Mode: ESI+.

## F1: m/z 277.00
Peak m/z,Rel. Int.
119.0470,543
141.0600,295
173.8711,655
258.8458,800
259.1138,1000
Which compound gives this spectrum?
Likely inorganic or metal-containing ion. This scan alone may not settle the call. Estimated probability 0.78. Observed at 4.2 min.

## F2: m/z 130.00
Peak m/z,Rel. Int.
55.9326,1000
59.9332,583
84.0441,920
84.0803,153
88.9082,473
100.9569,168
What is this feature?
Likely inorganic or metal-containing ion. Estimated probability 0.80. Observed at 4.2 min.

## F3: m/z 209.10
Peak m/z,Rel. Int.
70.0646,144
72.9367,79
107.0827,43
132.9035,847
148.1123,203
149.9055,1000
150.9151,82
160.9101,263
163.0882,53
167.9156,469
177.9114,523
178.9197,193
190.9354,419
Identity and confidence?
Likely inorganic or metal-containing ion. Estimated probability 0.80. Observed at 4.2 min.

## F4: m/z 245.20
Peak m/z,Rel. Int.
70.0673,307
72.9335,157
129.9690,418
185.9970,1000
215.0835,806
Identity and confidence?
Likely inorganic or metal-containing ion. This scan alone may not settle the call. Estimated probability 0.78. Observed at 4.2 min.

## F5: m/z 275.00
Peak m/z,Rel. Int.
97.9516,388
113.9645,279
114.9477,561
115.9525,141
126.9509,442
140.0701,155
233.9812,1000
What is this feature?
Likely inorganic or metal-containing ion. This scan alone may not settle the call. Estimated probability 0.78. Observed at 4.2 min.

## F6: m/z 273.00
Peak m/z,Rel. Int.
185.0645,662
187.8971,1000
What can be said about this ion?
Likely inorganic or metal-containing ion. This scan alone may not settle the call. Estimated probability 0.78. Observed at 4.2 min.

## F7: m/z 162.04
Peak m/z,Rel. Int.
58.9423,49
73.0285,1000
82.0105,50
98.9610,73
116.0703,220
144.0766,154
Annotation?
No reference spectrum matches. Formula: undetermined. Small ions: 73.0285 C3H5O2+. Observed at 4.2 min.

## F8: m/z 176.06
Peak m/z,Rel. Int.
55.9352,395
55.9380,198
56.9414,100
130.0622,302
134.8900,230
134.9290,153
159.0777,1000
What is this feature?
Likely inorganic or metal-containing ion. This scan alone may not settle the call. Estimated probability 0.78. Observed at 4.2 min.

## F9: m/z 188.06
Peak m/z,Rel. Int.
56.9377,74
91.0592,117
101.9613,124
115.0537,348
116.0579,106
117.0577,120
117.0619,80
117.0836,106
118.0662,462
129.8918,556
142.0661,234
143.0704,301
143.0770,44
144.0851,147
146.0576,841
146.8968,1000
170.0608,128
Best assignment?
Likely inorganic or metal-containing ion. This scan alone may not settle the call. Estimated probability 0.78. Observed at 4.2 min.

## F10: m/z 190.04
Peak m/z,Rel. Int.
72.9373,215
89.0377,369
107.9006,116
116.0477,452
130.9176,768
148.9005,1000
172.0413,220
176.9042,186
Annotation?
Likely inorganic or metal-containing ion. This scan alone may not settle the call. Estimated probability 0.78. Observed at 4.2 min.

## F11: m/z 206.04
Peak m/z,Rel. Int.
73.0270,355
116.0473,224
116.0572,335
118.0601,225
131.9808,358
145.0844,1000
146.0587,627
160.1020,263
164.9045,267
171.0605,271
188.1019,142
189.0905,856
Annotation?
Likely siloxane background ion. This scan alone may not settle the call. Estimated probability 0.93. The spectrum may be mixed. Observed at 4.2 min.

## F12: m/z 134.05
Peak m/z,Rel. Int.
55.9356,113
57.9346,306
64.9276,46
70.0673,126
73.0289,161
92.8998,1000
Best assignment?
Likely inorganic or metal-containing ion. This scan alone may not settle the call. Estimated probability 0.78. The spectrum may be mixed. Observed at 4.2 min.

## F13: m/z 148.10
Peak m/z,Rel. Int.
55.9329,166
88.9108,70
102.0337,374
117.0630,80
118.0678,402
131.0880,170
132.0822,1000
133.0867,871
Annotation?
Likely inorganic or metal-containing ion. This scan alone may not settle the call. Estimated probability 0.78. Observed at 4.2 min.

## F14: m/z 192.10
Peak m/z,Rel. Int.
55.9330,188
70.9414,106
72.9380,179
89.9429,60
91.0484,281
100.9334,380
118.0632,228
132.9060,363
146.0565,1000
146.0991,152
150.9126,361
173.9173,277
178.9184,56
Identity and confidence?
Likely inorganic or metal-containing ion. This scan alone may not settle the call. Estimated probability 0.78. Observed at 4.2 min.

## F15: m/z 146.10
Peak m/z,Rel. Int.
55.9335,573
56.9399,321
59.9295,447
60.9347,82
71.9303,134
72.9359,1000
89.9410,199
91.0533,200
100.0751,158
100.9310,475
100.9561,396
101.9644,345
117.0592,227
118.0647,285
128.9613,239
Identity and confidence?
Likely inorganic or metal-containing ion. Estimated probability 0.80. Observed at 4.2 min.

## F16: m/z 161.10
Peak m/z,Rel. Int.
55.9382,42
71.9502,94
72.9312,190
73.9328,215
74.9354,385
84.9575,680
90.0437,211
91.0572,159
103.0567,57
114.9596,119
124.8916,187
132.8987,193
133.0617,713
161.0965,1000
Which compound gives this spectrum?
Likely inorganic or metal-containing ion. This scan alone may not settle the call. Estimated probability 0.78. Observed at 4.2 min.

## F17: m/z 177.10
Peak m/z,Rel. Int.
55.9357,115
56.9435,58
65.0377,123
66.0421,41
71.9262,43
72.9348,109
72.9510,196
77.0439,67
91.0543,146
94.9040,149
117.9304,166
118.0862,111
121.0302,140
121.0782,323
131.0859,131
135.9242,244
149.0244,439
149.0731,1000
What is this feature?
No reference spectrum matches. Formula: undetermined. Small ions: 118.0862 C5H12NO2+. Observed at 4.2 min.

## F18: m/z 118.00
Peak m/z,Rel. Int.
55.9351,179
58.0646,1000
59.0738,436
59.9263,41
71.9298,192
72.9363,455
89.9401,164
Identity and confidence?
Likely inorganic or metal-containing ion. Estimated probability 0.80. Observed at 4.2 min.

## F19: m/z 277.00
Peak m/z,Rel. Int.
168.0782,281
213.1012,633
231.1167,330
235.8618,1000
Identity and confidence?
Likely inorganic or metal-containing ion. This scan alone may not settle the call. Estimated probability 0.78. Observed at 4.2 min.

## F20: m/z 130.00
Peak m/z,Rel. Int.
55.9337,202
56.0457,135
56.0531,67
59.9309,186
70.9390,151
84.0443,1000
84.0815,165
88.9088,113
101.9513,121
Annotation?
Likely inorganic or metal-containing ion. This scan alone may not settle the call. Estimated probability 0.78. Observed at 4.2 min.

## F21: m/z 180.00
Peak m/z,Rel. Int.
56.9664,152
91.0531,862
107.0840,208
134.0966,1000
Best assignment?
Likely inorganic or metal-containing ion. This scan alone may not settle the call. Estimated probability 0.78. Observed at 4.2 min.

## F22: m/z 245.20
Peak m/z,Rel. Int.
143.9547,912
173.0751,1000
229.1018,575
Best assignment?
Likely inorganic or metal-containing ion. This scan alone may not settle the call. Estimated probability 0.78. Observed at 4.2 min.

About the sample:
Source: Mus musculus
Mass spectrometer: ABI Sciex 5600 TripleTOF
Sample metadata: material: serum; treatment: none (chow diet); genotype: Ahr knockout (Ahr-/-); chromatography: Reversed phase; ACQUITY UPLC BEH C18 (100 x 2.1mm,1.7um)
Study: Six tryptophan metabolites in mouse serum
